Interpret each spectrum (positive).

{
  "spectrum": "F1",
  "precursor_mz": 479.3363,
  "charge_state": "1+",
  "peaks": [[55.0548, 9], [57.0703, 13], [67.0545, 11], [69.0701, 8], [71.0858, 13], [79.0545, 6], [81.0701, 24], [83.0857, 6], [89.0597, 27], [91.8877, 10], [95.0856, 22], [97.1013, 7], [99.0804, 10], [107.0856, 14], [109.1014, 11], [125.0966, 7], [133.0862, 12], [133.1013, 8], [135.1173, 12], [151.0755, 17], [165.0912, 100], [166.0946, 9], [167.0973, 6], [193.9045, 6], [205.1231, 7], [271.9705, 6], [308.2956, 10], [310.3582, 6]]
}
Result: Best ion formula, uncertain: C28H47O6+. Estimated probability 0.57. It comes off at 5.3 min.
Peaks:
- 55.0548 C4H7+
- 57.0703 C4H9+
- 67.0545 C5H7+
- 69.0701 C5H9+
- 71.0858 C5H11+
- 79.0545 C6H7+
- 81.0701 C6H9+
- 83.0857 C6H11+
- 95.0856 C7H11+
- 97.1013 C7H13+
- 99.0804 C6H11O+
- 107.0856 C8H11+
- 109.1014 C8H13+
- 125.0966 C8H13O+
- 133.1013 C10H13+
- 135.1173 C10H15+
- 151.0755 C9H11O2+
- 165.0912 C10H13O2+
- 205.1231 C13H17O2+

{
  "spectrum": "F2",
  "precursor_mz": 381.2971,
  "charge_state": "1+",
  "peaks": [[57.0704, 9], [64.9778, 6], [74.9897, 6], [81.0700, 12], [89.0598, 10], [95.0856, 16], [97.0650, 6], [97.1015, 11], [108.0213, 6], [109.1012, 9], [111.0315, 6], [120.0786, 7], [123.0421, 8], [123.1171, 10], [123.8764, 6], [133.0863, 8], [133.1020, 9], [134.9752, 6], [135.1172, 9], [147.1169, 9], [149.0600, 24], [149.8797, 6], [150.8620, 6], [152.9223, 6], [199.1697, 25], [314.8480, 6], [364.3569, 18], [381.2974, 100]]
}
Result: Fragments with one fitting formula: 147.1169 C11H15+, 135.1172 C10H15+, 133.0863 C6H13O3+, 123.1171 C9H15+, 109.1012 C8H13+, 97.1015 C7H13+, 97.0650 C6H9O+, 95.0856 C7H11+, 89.0598 C4H9O2+, 81.0700 C6H9+, 57.0704 C4H9+. It comes off at 6.6 min.

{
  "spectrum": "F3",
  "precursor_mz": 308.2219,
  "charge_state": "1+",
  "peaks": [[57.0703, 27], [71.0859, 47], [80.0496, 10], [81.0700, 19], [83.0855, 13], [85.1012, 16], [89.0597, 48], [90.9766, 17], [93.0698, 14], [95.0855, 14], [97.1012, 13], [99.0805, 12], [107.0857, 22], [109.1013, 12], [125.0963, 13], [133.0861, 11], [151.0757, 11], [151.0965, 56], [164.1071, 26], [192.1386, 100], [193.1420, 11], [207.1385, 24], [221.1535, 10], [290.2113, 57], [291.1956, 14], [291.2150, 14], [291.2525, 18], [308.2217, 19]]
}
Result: Likely formula C18H29NO3 ([M+H]+, ion C18H30NO3+). Estimated probability 0.89. It comes off at 5.3 min.
Peaks:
- 57.0703 C4H9+
- 71.0859 C5H11+
- 80.0496 C5H6N+
- 81.0700 C6H9+
- 83.0855 C6H11+
- 85.1012 C6H13+
- 93.0698 C7H9+
- 95.0855 C7H11+
- 97.1012 C7H13+
- 99.0805 C6H11O+
- 107.0857 C8H11+
- 109.1013 C8H13+
- 125.0963 C8H13O+
- 151.0757 C9H11O2+
- 164.1071 C10H14NO+
- 192.1386 C12H18NO+
- 207.1385 C13H19O2+
- 221.1535 C14H21O2+
- 290.2113 C18H28NO2+
- 291.1956 C18H27O3+
- 308.2217 C18H30NO3+ precursor

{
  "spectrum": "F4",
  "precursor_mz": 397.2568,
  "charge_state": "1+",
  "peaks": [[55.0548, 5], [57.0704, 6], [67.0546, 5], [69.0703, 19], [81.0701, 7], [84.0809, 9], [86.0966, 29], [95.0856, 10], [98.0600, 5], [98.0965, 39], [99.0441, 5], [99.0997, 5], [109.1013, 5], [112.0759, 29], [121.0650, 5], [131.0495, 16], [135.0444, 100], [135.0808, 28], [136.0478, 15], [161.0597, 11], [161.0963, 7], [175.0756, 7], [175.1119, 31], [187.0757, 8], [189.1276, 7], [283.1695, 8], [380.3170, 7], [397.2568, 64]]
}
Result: [M+H]+ of C25H33NO3; a weak lead is Piperchabamide c, O=C(C=CC=CCCCCCCC=Cc1ccc2c(c1)OCO2)N1CCCCC1 or something close to it. The selected precursor is its M+1 isotope peak. Estimated probability 0.50. It comes off at 6.4 min.

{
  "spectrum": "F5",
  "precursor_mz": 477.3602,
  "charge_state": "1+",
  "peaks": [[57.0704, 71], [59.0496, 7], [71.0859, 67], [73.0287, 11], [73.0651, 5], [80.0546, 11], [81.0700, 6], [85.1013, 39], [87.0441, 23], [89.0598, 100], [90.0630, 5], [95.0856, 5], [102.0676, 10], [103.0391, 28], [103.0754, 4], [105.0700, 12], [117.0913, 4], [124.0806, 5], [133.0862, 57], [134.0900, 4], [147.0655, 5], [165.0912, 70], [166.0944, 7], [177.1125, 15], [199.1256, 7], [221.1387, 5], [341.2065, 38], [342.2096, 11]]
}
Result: Fragments with one fitting formula: 165.0912 C10H13O2+, 133.0862 C6H13O3+, 105.0700 C8H9+, 103.0391 C4H7O3+, 95.0856 C7H11+, 89.0598 C4H9O2+, 87.0441 C4H7O2+, 85.1013 C6H13+, 81.0700 C6H9+, 73.0651 C4H9O+, 73.0287 C3H5O2+, 71.0859 C5H11+, 59.0496 C3H7O+, 57.0704 C4H9+. It comes off at 5.9 min.

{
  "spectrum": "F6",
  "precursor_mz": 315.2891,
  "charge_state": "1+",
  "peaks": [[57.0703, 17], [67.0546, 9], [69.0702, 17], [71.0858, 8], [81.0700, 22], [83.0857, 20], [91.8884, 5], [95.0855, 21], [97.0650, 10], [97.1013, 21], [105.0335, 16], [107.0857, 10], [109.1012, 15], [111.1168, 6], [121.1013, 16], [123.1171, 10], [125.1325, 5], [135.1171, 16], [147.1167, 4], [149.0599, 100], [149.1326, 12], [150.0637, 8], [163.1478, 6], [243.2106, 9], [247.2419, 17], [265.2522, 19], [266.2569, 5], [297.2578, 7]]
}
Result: Likely formula C19H38O3 ([M+H]+, ion C19H39O3+). Estimated probability 0.94. It comes off at 6.8 min.
Structure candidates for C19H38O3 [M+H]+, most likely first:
- methyl 8-hydroxyoctadecanoate, CCCCCCCCCCC(O)CCCCCCC(=O)OC (0.06)
- methyl (9R)-9-hydroxyoctadecanoate, CCCCCCCCCC(O)CCCCCCCC(=O)OC (0.04)
- methyl 13-hydroxyoctadecanoate, CCCCCC(O)CCCCCCCCCCCC(=O)OC (0.03)
- Octadecanoic acid, 7-hydroxy-, methyl ester, CCCCCCCCCCCC(O)CCCCCC(=O)OC (0.03)
- other (0.84)
Peaks:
- 57.0703 C4H9+
- 67.0546 C5H7+
- 69.0702 C5H9+
- 71.0858 C5H11+
- 81.0700 C6H9+
- 83.0857 C6H11+
- 95.0855 C7H11+
- 97.0650 C6H9O+
- 97.1013 C7H13+
- 107.0857 C8H11+
- 109.1012 C8H13+
- 111.1168 C8H15+
- 121.1013 C9H13+
- 123.1171 C9H15+
- 125.1325 C9H17+
- 135.1171 C10H15+
- 147.1167 C11H15+
- 149.1326 C11H17+
- 163.1478 C12H19+
- 247.2419 C18H31+
- 265.2522 C18H33O+

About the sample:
Sample origin: Homo sapiens
Acquired on: Q Exactive
Study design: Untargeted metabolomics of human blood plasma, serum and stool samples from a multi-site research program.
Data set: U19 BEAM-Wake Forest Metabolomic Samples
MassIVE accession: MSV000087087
